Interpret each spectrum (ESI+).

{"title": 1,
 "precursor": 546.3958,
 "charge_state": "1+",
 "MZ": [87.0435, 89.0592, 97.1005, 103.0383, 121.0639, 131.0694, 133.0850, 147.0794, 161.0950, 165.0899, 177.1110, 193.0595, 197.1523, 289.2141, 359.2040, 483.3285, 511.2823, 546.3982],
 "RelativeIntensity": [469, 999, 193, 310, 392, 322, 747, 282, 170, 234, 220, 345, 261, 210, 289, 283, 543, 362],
 "assignment": ["C4H7O2+", "", "C7H13+", "C4H7O3+", "C8H9O+", "C6H11O3+", "", "C10H11O+", "C11H13O+", "C10H13O2+", "", "", "C12H21O2+", "C19H29O2+", "C18H31O7+", "C27H47O7+ (loss of C2H9NO)", "", "C29H56NO8+ (precursor)"]}
-> Ion formula probably C29H56NO8+. Observed at 537 s.
Structure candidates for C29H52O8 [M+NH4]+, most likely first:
  CCCCCCCCCc1ccc(OCCOCCOCCOCCOCCOCCOCCO)cc1, p=38%
  something else, p=62%

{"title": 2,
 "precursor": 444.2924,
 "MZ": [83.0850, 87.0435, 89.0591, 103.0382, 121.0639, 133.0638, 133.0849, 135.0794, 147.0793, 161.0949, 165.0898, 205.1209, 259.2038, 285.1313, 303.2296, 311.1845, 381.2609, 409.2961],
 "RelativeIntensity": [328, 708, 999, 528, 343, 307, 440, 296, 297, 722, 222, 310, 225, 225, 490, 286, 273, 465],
 "assignment": ["C6H11+", "C4H7O2+", "C4H9O2+", "C4H7O3+", "C8H9O+", "C9H9O+", "C6H13O3+", "C9H11O+", "C10H11O+", "C11H13O+", "C10H13O2+", "C13H17O2+", "", "C14H21O6+", "C20H31O2+", "", "C22H37O5+ (loss of CH5NO2)", ""]}
-> C23H42NO7+; most likely C23H38O7 as [M+NH4]+. No structure assigned. Observed at 542 s.

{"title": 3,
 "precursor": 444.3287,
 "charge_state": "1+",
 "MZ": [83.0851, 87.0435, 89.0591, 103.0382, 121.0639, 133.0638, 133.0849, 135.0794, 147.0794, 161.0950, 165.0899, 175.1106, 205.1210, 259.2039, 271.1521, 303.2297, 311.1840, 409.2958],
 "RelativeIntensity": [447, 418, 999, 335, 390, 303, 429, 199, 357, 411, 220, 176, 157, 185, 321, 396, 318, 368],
 "assignment": ["C6H11+", "C4H7O2+", "", "C4H7O3+", "C8H9O+", "C9H9O+", "", "C9H11O+", "C10H11O+", "C11H13O+", "C10H13O2+", "C12H15O+", "C13H17O2+", "", "C14H23O5+", "", "", ""]}
-> Tentatively CCCCCCCCc1ccc(OCCOCCOCCOCCOCCO)cc1 or a related isomer (C24H42O6, [M+NH4]+). Observed at 550 s.

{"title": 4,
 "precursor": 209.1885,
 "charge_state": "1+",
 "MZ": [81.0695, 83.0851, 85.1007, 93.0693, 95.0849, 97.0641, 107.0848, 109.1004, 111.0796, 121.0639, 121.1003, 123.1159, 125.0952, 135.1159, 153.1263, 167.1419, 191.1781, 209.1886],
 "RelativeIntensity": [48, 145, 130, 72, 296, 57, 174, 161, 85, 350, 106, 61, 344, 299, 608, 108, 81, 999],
 "assignment": ["C6H9+", "C6H11+", "C6H13+", "C7H9+", "C7H11+", "C6H9O+", "C8H11+", "C8H13+", "C7H11O+ (loss of C7H14)", "", "C9H13+ (loss of C5H12O)", "C9H15+ (loss of C5H10O)", "C8H13O+ (loss of C6H12)", "C10H15+ (loss of C4H10O)", "C10H17O+ (loss of C4H8)", "C11H19O+ (loss of C3H6)", "C14H23+ (loss of H2O)", "C14H25O+ (precursor)"]}
-> Ion formula C14H25O+; adduct and structure open. Observed at 555 s.
Structure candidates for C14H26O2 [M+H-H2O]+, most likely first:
  2,4,7,9-Tetramethyl-5-decyne-4,7-diol, CC(C)CC(C)(O)C#CC(C)(O)CC(C)C, p=30%
  something else, p=70%

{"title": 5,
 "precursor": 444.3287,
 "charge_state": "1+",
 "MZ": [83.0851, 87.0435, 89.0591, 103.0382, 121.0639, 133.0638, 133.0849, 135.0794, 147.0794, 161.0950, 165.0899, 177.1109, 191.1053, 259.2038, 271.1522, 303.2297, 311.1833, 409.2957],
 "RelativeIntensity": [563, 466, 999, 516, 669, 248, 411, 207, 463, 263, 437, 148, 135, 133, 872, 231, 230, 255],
 "assignment": ["C6H11+", "C4H7O2+", "", "C4H7O3+", "C8H9O+", "C9H9O+", "", "C9H11O+", "C10H11O+", "C11H13O+", "C10H13O2+", "", "C12H15O2+", "", "C14H23O5+", "", "", ""]}
-> Tentatively CCCCCCCCc1ccc(OCCOCCOCCOCCOCCO)cc1 or a related isomer (C24H42O6, [M+NH4]+). Observed at 557 s.

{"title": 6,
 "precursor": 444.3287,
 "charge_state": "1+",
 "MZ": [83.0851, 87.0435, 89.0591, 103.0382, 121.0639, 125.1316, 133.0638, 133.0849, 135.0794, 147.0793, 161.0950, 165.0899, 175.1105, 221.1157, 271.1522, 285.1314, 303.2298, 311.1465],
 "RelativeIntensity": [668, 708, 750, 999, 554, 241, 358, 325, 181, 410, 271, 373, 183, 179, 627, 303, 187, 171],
 "assignment": ["C6H11+", "C4H7O2+", "", "C4H7O3+", "C8H9O+", "C9H17+", "C9H9O+", "", "C9H11O+", "C10H11O+", "C11H13O+", "C10H13O2+", "C12H15O+", "C13H17O3+", "C14H23O5+", "", "", ""]}
-> Tentatively CCCCCCCCc1ccc(OCCOCCOCCOCCOCCO)cc1 or a related isomer (C24H42O6, [M+NH4]+). Observed at 563 s.

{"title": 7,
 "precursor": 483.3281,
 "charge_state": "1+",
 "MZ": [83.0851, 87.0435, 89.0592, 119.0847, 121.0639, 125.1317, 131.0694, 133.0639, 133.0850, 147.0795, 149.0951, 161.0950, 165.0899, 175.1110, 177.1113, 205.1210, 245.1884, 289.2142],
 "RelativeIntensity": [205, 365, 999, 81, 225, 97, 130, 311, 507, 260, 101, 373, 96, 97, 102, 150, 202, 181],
 "assignment": ["C6H11+", "C4H7O2+", "", "C9H11+", "C8H9O+", "C9H17+", "C6H11O3+", "C9H9O+", "", "C10H11O+", "C10H13O+", "C11H13O+", "C10H13O2+", "C12H15O+", "", "C13H17O2+", "C17H25O+", "C19H29O2+"]}
-> Ion formula probably C27H47O7+. Another ion of the same compound would help confirm this. Observed at 566 s.

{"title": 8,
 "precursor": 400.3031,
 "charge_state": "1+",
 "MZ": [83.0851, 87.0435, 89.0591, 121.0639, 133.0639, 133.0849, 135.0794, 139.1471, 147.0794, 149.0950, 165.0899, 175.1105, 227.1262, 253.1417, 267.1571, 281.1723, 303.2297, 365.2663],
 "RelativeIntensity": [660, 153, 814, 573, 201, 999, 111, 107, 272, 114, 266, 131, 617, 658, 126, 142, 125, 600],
 "assignment": ["C6H11+", "C4H7O2+", "", "C8H9O+", "C9H9O+", "", "C9H11O+", "C10H19+", "C10H11O+", "C10H13O+", "C10H13O2+", "C12H15O+", "C12H19O4+", "", "", "", "C20H31O2+ (loss of C2H11NO3)", "C22H37O4+ (loss of H2O + NH3)"]}
-> Tentatively CCCCCC(C)(C)c1ccc(OCCOCCOCCOCCO)cc1 or a related isomer (C22H38O5, [M+NH4]+). Observed at 572 s.

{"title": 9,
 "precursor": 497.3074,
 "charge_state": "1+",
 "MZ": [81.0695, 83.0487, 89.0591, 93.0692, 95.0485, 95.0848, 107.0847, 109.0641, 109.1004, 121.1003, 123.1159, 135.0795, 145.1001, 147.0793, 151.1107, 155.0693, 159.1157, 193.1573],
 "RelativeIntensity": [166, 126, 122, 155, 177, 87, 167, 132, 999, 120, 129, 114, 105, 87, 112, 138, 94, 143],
 "assignment": ["C6H9+", "C5H7O+", "", "C7H9+", "C6H7O+", "C7H11+", "C8H11+", "C7H9O+", "C8H13+", "C9H13+", "C9H15+", "C9H11O+", "C11H13+", "C10H11O+", "C10H15O+", "C8H11O3+", "C12H15+", "C13H21O+"]}
-> C27H45O8+; most likely C27H44O8 as [M+H]+. No structure assigned. Observed at 574 s.

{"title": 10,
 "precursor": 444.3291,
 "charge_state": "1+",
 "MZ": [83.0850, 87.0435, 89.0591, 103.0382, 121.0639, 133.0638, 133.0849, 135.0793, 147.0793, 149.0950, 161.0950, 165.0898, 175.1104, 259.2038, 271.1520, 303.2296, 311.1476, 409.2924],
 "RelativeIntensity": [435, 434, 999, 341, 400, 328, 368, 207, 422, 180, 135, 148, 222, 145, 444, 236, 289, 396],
 "assignment": ["C6H11+", "C4H7O2+", "", "C4H7O3+", "C8H9O+", "C9H9O+", "", "C9H11O+", "C10H11O+", "C10H13O+", "C11H13O+", "C10H13O2+", "C12H15O+", "", "C14H23O5+", "", "", "C24H41O5+ (loss of H2O + NH3)"]}
-> Tentatively CCCCCCCCc1ccc(OCCOCCOCCOCCOCCO)cc1 or a related isomer (C24H42O6, [M+NH4]+). Likely class: Phenol ethers. Observed at 574 s.

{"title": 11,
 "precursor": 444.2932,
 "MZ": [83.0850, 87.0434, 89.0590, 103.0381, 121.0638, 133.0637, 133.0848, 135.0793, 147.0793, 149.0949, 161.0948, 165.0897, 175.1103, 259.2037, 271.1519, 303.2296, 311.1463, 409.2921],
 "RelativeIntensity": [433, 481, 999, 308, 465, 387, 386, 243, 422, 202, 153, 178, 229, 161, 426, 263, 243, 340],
 "assignment": ["C6H11+", "C4H7O2+", "C4H9O2+", "C4H7O3+", "C8H9O+", "C9H9O+", "C6H13O3+", "C9H11O+", "C10H11O+", "C10H13O+", "C11H13O+", "C10H13O2+", "C12H15O+", "", "C14H23O5+", "C20H31O2+", "", ""]}
-> C23H42NO7+; most likely C23H38O7 as [M+NH4]+. No structure assigned. Observed at 575 s.

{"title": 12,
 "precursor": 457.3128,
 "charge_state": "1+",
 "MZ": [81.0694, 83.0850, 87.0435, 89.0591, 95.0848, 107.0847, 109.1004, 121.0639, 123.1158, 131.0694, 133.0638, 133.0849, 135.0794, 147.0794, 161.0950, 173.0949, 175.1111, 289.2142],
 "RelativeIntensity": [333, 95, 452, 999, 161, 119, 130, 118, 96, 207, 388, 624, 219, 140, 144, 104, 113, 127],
 "assignment": ["C6H9+", "C6H11+", "C4H7O2+", "", "C7H11+", "C8H11+", "C8H13+", "C8H9O+", "C9H15+", "C6H11O3+", "C9H9O+", "", "C9H11O+", "C10H11O+", "C11H13O+", "C12H13O+", "C12H15O+", ""]}
-> C25H45O7+; most likely C25H44O7 as [M+H]+. No structure assigned. Observed at 576 s.

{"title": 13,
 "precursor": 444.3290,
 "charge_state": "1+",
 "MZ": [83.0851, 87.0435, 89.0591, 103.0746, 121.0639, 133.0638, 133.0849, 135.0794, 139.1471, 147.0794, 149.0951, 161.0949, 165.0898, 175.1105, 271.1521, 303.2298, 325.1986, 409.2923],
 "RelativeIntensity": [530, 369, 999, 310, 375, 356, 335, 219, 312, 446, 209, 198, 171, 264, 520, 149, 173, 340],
 "assignment": ["C6H11+", "C4H7O2+", "", "C5H11O2+", "C8H9O+", "C9H9O+", "", "C9H11O+", "C10H19+", "C10H11O+", "C10H13O+", "C11H13O+", "C10H13O2+", "C12H15O+", "C14H23O5+", "", "", "C24H41O5+ (loss of H2O + NH3)"]}
-> Tentatively CCCCCCCCc1ccc(OCCOCCOCCOCCOCCO)cc1 or a related isomer (C24H42O6, [M+NH4]+). Likely class: Phenol ethers. Observed at 580 s.

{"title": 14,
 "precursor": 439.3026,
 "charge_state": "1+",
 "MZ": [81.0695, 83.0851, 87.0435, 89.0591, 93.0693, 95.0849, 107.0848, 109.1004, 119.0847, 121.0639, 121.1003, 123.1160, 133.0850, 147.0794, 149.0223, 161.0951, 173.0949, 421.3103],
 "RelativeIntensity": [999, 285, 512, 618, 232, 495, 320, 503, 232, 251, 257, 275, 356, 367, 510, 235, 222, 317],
 "assignment": ["C6H9+", "C6H11+", "C4H7O2+", "", "C7H9+", "C7H11+", "C8H11+", "C8H13+", "C9H11+", "C8H9O+", "C9H13+", "C9H15+", "", "C10H11O+", "C8H5O3+", "C11H13O+", "C12H13O+", ""]}
-> C25H43O6+; most likely C25H42O6 as [M+H]+. No structure assigned. This scan alone may not settle the call. Observed at 585 s.

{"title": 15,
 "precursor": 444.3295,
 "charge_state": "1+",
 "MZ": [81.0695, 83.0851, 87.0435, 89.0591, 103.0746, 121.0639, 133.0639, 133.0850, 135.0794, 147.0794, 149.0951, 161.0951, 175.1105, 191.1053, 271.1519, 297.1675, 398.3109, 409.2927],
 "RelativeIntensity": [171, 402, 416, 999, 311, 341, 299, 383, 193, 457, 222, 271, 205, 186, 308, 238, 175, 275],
 "assignment": ["C6H9+", "C6H11+", "C4H7O2+", "", "C5H11O2+", "C8H9O+", "C9H9O+", "", "C9H11O+", "C10H11O+", "C10H13O+", "C11H13O+", "C12H15O+", "C12H15O2+", "C14H23O5+", "", "", "C24H41O5+ (loss of H2O + NH3)"]}
-> Tentatively CCCCCCCCc1ccc(OCCOCCOCCOCCOCCO)cc1 or a related isomer (C24H42O6, [M+NH4]+). Observed at 587 s.

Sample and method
Source given for the study: environmental samples
Mass spectrometer: Q Exactive
Preparation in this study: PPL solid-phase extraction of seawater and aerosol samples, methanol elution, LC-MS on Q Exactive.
Study design: Non-targeted metabolomics of solid-phase extracted dissolved organic matter from seawater and sea spray aerosol produced in a marine aerosol reactor tank during induced phytoplankton blooms. Samples come from several bloom stages and blanks.
Run details: extract: PPL solid-phase extraction, methanol elution; time: bloom 3
Title: IIN - MART2018 Sea Spray Aerosol
Repository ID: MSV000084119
